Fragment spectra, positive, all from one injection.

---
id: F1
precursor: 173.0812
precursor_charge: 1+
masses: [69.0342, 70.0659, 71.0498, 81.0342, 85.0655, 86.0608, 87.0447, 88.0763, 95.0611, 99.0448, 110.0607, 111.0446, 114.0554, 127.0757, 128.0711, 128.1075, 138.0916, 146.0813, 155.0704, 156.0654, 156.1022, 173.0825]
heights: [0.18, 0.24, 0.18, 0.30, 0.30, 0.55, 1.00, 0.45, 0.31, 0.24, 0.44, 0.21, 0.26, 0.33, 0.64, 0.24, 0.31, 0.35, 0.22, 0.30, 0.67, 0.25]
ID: Possibly a dimer of the ion at 87.0447. Precursor loses H2O to 155.0704, CH2O2 to 127.0757. Low-mass fragments fit 138.0916 C8H12NO+, 128.0711 C6H10NO2+, 127.0757 C7H11O2+, 114.0554 C5H8NO2+, 111.0446 C6H7O2+, 110.0607 C6H8NO+, 99.0448 C5H7O2+, 95.0611 C5H7N2+, 87.0447 C4H7O2+, 85.0655 C5H9O+, 81.0342 C5H5O+, 71.0498 C4H7O+, 69.0342 C4H5O+. tR 2.5 min.

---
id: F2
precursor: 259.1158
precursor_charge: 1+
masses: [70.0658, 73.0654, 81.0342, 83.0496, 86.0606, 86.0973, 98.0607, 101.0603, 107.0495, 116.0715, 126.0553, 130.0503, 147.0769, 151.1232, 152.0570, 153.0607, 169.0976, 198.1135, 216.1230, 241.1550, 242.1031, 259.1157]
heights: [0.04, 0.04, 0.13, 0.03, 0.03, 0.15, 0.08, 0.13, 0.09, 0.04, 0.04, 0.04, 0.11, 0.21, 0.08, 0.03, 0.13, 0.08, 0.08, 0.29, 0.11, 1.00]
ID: Low-mass fragments fit 169.0976 C8H13N2O2+, 151.1232 C9H15N2+, 126.0553 C6H8NO2+, 116.0715 C5H10NO2+, 107.0495 C7H7O+, 101.0603 C5H9O2+, 98.0607 C5H8NO+, 86.0973 C5H12N+, 86.0606 C4H8NO+, 83.0496 C5H7O+, 81.0342 C5H5O+, 73.0654 C4H9O+, 70.0658 C4H8N+. Often a marker: 86.0973 (leucine or isoleucine immonium); isomers are possible. tR 2.6 min.

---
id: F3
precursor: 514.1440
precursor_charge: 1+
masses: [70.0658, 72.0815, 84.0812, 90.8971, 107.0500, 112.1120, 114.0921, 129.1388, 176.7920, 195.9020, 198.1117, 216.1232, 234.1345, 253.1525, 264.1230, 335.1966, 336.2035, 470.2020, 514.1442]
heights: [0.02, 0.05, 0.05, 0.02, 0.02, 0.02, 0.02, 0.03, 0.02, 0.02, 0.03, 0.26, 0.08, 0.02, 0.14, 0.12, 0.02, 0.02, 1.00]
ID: Tentatively (anNAM)-Ae, CC(=O)NC1C2OCC(O2)C(O)C1OC(C)C(=O)NC(C)C(=O)NC(CCC(=O)O)C(=O)O or a related isomer (C19H29N3O11, [M+K]+). Class: Carboxylic acids and derivatives. This ion alone may not settle the call. (p = 0.51). tR 2.6 min.
Peaks:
514.1442 = precursor
234.1345 = C10H20NO5+
216.1232 = C10H18NO4+
129.1388 = C7H17N2+
114.0921 = C6H12NO+
112.1120 = C7H14N+
107.0500 = C7H7O+
84.0812 = C5H10N+
72.0815 = C4H10N+
70.0658 = C4H8N+

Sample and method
Sample origin: Cyrtopodium glutiniferum
Acquired on: Q Exactive Plus
Study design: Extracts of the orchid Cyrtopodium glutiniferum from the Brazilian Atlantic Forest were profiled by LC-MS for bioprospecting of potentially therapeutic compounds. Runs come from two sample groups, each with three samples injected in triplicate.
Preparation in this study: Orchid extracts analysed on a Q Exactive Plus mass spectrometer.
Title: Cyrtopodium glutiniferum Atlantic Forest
